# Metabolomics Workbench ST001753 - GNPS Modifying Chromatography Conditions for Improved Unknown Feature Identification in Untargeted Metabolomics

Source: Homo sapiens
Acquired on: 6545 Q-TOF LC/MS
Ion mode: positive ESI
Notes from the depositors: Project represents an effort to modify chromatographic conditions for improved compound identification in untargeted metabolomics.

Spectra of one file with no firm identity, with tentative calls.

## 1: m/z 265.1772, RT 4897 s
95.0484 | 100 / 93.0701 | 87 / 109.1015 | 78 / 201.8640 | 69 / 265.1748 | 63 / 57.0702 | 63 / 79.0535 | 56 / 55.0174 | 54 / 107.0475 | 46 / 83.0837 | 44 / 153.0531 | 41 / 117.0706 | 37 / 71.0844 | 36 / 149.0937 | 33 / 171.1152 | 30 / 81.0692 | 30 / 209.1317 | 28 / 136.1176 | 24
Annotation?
Small ions: 109.1015 C8H13+, 81.0692 C6H9+, 79.0535 C6H7+, 57.0702 C4H9+, 55.0174 C3H3O+. No confident formula. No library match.

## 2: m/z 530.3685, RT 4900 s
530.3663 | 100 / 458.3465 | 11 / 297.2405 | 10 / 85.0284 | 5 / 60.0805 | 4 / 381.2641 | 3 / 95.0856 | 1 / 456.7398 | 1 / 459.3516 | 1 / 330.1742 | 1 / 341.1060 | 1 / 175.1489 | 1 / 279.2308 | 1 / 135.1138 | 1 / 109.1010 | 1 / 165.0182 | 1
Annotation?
Tentative formulas, best first: C28H52NO8+ (74% of fragment height). Under C28H52NO8+: assigned ions: 458.3465 C25H48NO6+, 381.2641 C22H37O5+, 297.2405 C18H33O3+, 279.2308 C18H31O2+, 165.0182 C8H5O4+, 109.1010 C8H13+, 95.0856 C7H11+, 85.0284 C4H5O2+, 60.0805 C3H10N+. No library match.

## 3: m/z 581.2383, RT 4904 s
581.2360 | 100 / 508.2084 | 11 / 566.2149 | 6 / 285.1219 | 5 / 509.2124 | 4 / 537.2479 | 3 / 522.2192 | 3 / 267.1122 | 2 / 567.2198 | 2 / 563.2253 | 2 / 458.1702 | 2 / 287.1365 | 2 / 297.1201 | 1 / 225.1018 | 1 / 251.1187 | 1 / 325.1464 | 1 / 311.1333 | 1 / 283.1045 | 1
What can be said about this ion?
Mass differences fit H2O to 563.2253, CO2 to 537.2479. No confident formula. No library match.

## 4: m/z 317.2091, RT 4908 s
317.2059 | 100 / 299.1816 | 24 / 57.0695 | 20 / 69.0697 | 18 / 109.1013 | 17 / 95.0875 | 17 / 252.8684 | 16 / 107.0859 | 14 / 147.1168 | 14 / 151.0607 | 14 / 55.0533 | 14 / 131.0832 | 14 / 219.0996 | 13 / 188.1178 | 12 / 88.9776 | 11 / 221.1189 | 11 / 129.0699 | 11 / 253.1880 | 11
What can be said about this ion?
Small ions: 147.1168 C11H15+, 129.0699 C10H9+, 109.1013 C8H13+, 107.0859 C8H11+, 69.0697 C5H9+, 57.0695 C4H9+, 55.0533 C4H7+. No confident formula. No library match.

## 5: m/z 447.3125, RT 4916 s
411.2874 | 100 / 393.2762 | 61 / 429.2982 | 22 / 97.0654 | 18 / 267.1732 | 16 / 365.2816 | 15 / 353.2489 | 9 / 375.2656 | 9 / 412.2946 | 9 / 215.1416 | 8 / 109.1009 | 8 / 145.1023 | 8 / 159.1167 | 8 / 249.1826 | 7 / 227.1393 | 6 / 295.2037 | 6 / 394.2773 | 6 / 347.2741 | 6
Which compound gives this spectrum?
C27H43O5+; most likely C27H42O5 as [M+H]+. No structure assigned. Likely class: Steroids and steroid derivatives.
Structure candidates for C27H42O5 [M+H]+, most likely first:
  7alpha,12alpha-dihydroxy-3-oxocholest-4-en-27-oic acid, CC(CCCC(C)C1CCC2C3C(O)CC4=CC(=O)CCC4(C)C3CC(O)C12C)C(=O)O, p=35%
  CC(CCC(O)C(C)C(=O)O)C1CCC2C3C(O)CC4=CC(=O)CCC4(C)C3CCC12C, p=7%
  something else, p=58%
Peak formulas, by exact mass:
  97.0654 C6H9O+
  109.1009 C8H13+
  159.1167 C12H15+
  215.1416 C15H19O+
  347.2741 C26H35+
  365.2816 C26H37O+ (CH6O4 lost)
  375.2656 C27H35O+ (H8O4 lost)
  393.2762 C27H37O2+ (3 H2O lost)
  411.2874 C27H39O3+ (2 H2O lost)
  429.2982 C27H41O4+ (H2O lost)

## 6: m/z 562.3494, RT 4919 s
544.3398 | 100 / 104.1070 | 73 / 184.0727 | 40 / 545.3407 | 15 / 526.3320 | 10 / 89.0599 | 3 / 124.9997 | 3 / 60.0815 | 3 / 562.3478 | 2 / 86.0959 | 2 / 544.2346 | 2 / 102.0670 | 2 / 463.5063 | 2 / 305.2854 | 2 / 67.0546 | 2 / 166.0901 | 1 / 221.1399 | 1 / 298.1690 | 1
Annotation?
Likely the lipid PC 20:2 (C28H52NO8P, [M+H]+).
Peak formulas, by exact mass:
  104.1070 C5H14NO+
  184.0727 C5H15NO4P+
  544.3398 C28H51NO7P+ (H2O lost)
  562.3478 C28H53NO8P+ (precursor)

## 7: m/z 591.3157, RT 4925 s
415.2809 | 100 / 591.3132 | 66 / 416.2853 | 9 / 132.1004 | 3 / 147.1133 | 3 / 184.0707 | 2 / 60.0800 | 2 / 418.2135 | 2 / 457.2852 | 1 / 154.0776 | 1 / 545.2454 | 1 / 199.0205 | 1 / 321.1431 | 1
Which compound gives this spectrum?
Tentatively deoxycholic acid 3-glucuronide, CC(CCC(=O)O)C1CCC2C3CCC4CC(OC5OC(C(=O)O)C(O)C(O)C5O)CCC4(C)C3CC(O)C12C or a related isomer (C30H48O10, [M+Na]+). Likely class: Steroids and steroid derivatives.
Peak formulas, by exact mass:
  415.2809 C24H40NaO4+
  591.3132 C30H48NaO10+ (precursor)

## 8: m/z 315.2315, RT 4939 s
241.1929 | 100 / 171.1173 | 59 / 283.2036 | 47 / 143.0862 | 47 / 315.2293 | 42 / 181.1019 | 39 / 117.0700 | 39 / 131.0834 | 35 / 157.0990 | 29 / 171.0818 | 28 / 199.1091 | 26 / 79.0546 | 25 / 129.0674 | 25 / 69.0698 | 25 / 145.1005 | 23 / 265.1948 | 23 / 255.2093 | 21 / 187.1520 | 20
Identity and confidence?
Best ion formula, uncertain: C21H31O2+. This spectrum alone may not be enough to confirm it.

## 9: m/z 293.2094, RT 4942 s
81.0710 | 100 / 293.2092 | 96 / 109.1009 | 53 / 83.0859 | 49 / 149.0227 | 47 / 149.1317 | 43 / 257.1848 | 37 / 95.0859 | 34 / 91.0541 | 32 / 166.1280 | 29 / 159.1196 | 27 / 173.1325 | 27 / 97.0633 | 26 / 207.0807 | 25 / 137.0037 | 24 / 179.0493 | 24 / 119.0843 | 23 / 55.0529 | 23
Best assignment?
Small ions: 173.1325 C13H17+, 149.1317 C11H17+, 109.1009 C8H13+, 95.0859 C7H11+, 91.0541 C7H7+, 83.0859 C6H11+. Often a marker: 91.0541 (benzyl or tropylium); isomers are possible. No confident formula. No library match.

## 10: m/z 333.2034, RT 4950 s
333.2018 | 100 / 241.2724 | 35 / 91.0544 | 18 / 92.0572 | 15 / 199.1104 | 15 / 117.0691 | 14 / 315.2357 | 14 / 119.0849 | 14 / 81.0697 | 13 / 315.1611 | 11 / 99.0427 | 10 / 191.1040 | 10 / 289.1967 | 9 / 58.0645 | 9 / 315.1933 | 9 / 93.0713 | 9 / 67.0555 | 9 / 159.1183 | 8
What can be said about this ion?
Best ion formula, uncertain: C18H30NaO4+.

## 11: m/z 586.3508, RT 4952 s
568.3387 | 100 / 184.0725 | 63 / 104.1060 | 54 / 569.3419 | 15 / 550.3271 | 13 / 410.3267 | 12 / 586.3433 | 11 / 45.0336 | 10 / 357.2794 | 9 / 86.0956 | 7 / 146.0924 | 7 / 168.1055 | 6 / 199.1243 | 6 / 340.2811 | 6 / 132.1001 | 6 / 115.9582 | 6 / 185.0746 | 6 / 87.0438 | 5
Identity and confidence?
Mass differences fit H2O to 568.3387, 2 H2O to 550.3271. Small ions: 104.1060 C5H14NO+, 87.0438 C4H7O2+, 86.0956 C5H12N+, 45.0336 C2H5O+. Often a marker: 104.1060 (choline); isomers are possible. No confident formula. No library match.

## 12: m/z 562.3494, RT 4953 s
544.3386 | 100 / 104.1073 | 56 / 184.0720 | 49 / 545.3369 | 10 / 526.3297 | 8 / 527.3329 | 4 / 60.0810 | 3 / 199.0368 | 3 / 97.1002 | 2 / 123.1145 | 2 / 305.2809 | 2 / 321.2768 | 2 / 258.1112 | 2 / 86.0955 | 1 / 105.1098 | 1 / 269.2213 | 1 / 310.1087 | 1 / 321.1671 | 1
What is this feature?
Likely the lipid PC 20:2 (C28H52NO8P, [M+H]+).
Peak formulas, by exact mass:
  104.1073 C5H14NO+
  184.0720 C5H15NO4P+
  526.3297 C28H49NO6P+ (2 H2O lost)
  544.3386 C28H51NO7P+ (H2O lost)

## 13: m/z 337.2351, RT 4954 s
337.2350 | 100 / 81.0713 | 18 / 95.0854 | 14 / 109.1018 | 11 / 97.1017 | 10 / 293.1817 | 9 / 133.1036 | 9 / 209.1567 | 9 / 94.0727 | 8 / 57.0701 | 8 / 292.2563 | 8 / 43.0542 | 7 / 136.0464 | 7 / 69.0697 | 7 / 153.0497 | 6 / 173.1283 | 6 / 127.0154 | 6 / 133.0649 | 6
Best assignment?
Best ion formula, uncertain: C18H34NaO4+. This scan alone may not settle the call.

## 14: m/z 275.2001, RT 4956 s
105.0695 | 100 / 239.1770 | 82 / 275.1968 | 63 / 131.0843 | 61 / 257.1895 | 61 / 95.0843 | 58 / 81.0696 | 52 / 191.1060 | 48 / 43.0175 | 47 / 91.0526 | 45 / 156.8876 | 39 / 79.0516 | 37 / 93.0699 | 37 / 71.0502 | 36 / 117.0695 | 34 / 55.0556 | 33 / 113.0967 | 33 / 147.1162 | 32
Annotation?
Mass differences fit H2O to 257.1895. Small ions: 147.1162 C11H15+, 117.0695 C9H9+, 105.0695 C8H9+, 93.0699 C7H9+, 81.0696 C6H9+, 43.0175 C2H3O+. No confident formula. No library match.

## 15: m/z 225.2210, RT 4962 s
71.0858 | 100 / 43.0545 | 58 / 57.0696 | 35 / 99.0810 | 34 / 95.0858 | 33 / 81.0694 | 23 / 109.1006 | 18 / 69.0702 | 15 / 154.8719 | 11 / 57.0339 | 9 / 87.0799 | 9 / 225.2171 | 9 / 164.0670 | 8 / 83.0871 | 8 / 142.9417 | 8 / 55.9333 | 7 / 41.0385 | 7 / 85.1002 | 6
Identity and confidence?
Composition C15H29O+; not identified further. Likely class: Fatty Acyls.
Structure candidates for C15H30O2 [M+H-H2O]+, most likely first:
  Pentadecanoic acid, CCCCCCCCCCCCCCC(=O)O, p=30%
  2-hydroxypentadecan-4-one, CCCCCCCCCCCC(=O)CC(C)O, p=17%
  1-hydroxypentadecan-3-one, CCCCCCCCCCCCC(=O)CCO, p=6%
  1-hydroxypentadecan-4-one, CCCCCCCCCCCC(=O)CCCO, p=5%
  something else, p=42%
Peak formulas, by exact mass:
  41.0385 C3H5+
  43.0545 C3H7+
  57.0339 C3H5O+
  57.0696 C4H9+
  69.0702 C5H9+
  71.0858 C5H11+
  81.0694 C6H9+
  85.1002 C6H13+
  87.0799 C5H11O+
  95.0858 C7H11+
  99.0810 C6H11O+
  109.1006 C8H13+

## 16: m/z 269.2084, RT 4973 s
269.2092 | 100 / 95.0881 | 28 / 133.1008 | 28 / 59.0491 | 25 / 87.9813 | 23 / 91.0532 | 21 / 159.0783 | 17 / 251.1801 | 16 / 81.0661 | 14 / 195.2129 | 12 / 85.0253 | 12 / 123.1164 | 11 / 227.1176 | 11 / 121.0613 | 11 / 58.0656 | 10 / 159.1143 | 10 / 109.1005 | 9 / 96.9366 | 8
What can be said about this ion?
Small ions: 59.0491 C3H7O+, 58.0656 C3H8N+. No confident formula. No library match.

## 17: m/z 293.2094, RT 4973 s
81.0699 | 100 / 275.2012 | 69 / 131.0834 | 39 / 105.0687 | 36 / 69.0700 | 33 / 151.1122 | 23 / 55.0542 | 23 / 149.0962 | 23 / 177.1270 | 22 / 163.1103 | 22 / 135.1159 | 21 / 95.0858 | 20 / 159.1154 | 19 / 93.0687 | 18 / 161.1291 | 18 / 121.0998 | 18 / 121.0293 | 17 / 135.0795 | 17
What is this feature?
C18H29O3+; most likely C18H28O3 as [M+H]+. No structure assigned. This scan alone may not settle the call.
Peak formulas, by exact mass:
  55.0542 C4H7+
  69.0700 C5H9+
  81.0699 C6H9+
  93.0687 C7H9+
  95.0858 C7H11+
  105.0687 C8H9+
  135.0795 C9H11O+
  135.1159 C10H15+
  149.0962 C10H13O+
  151.1122 C10H15O+
  177.1270 C12H17O+
  275.2012 C18H27O2+ (H2O lost)

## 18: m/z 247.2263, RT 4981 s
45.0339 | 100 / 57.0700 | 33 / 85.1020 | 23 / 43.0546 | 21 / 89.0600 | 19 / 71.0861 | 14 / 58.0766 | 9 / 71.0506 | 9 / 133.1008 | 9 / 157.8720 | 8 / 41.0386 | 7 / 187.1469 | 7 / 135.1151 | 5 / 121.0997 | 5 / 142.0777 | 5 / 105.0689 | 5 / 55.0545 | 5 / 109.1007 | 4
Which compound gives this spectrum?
[M+H]+ of C14H30O3; probably 2-(2-decoxyethoxy)ethanol, CCCCCCCCCCOCCOCCO or a near isomer. Likely class: Organooxygen compounds.
Structure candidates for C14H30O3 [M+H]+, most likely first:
  2-(2-decoxyethoxy)ethanol, CCCCCCCCCCOCCOCCO, p=70%
  something else, p=30%
Peak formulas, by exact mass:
  41.0386 C3H5+
  43.0546 C3H7+
  45.0339 C2H5O+
  55.0545 C4H7+
  57.0700 C4H9+
  71.0861 C5H11+

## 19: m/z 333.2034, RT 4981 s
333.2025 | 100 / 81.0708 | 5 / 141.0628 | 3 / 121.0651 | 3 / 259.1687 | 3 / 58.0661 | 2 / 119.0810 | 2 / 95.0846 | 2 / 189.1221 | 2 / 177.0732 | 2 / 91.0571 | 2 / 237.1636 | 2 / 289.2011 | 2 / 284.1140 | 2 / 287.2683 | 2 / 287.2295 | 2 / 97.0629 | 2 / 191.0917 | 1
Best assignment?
Best ion formula, uncertain: C18H30NaO4+.

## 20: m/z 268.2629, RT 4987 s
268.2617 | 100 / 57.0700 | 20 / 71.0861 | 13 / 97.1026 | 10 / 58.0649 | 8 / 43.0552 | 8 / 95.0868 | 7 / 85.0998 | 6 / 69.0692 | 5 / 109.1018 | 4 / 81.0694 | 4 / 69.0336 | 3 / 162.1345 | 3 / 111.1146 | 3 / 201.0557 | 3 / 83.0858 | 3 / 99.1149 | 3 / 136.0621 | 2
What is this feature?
C17H34NO+; most likely C17H33NO as [M+H]+. No structure assigned.
Peak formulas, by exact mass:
  57.0700 C4H9+
  58.0649 C3H8N+
  69.0336 C4H5O+
  69.0692 C5H9+
  71.0861 C5H11+
  81.0694 C6H9+
  83.0858 C6H11+
  109.1018 C8H13+
  268.2617 C17H34NO+ (precursor)

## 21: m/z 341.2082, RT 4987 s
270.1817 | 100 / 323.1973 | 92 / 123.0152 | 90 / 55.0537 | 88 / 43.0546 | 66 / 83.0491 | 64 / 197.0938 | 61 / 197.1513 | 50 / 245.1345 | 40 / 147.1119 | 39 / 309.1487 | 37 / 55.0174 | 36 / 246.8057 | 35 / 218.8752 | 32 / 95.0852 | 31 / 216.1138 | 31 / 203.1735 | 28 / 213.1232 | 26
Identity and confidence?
Mass differences fit H2O to 323.1973. Small ions: 147.1119 C6H15N2O2+, 95.0852 C7H11+, 83.0491 C5H7O+, 55.0537 C4H7+, 55.0174 C3H3O+, 43.0546 C3H7+. No confident formula. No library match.

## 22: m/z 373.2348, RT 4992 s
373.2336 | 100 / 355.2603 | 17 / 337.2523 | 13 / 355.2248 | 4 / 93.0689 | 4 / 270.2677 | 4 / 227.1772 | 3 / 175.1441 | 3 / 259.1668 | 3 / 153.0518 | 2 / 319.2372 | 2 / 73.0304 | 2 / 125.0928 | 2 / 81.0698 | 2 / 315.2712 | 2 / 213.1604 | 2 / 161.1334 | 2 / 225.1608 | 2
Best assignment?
Best ion formula, uncertain: C21H34NaO4+.

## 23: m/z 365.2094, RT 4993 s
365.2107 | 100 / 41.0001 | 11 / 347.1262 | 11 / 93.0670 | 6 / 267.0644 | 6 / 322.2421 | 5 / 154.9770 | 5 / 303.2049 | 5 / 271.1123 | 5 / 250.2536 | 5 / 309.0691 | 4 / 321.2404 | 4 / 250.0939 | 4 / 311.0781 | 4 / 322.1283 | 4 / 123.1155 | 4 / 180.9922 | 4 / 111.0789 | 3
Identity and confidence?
No confident formula. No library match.

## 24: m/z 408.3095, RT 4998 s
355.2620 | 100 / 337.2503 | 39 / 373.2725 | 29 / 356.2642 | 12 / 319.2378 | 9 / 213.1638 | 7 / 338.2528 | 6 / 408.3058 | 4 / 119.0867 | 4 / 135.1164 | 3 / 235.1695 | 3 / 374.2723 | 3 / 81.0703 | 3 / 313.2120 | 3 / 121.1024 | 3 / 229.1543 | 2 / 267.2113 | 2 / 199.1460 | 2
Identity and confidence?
[M+NH4]+ of C24H38O4; probably 7alpha-hydroxy-3-oxo-5beta-cholan-24-oate, CC(CCC(=O)O)C1CCC2C3C(O)CC4CC(=O)CCC4(C)C3CCC12C or a near isomer. Likely class: Steroids and steroid derivatives.
Structure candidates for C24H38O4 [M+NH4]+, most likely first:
  12alpha-hydroxy-3-oxo-5beta-cholan-24-oate, CC(CCC(=O)O)C1CCC2C3CCC4CC(=O)CCC4(C)C3CC(O)C12C, p=28%
  7alpha-hydroxy-3-oxo-5beta-cholan-24-oate, CC(CCC(=O)O)C1CCC2C3C(O)CC4CC(=O)CCC4(C)C3CCC12C, p=21%
  CC(CCC(=O)O)C1CCC2C3CC(=O)C4CC(O)CCC4(C)C3CCC12C, p=3%
  something else, p=48%
Peak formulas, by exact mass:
  213.1638 C16H21+
  337.2503 C24H33O+ (H9NO3 lost)
  355.2620 C24H35O2+ (2 H2O + NH3 lost)
  373.2725 C24H37O3+ (H2O + NH3 lost)
  408.3058 C24H42NO4+ (precursor)

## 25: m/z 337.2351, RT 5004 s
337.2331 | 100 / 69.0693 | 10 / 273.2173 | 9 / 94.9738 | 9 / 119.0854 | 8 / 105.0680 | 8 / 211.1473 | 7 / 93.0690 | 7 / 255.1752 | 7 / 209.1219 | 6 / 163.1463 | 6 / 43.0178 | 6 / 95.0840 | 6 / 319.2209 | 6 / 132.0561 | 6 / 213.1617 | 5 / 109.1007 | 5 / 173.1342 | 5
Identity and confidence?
Mass differences fit CH2O2 + H2O to 273.2173. Small ions: 119.0854 C9H11+, 109.1007 C8H13+, 93.0690 C7H9+, 69.0693 C5H9+, 43.0178 C2H3O+. Tentative formulas, best first: C18H34NaO4+ (62% of fragment height). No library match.
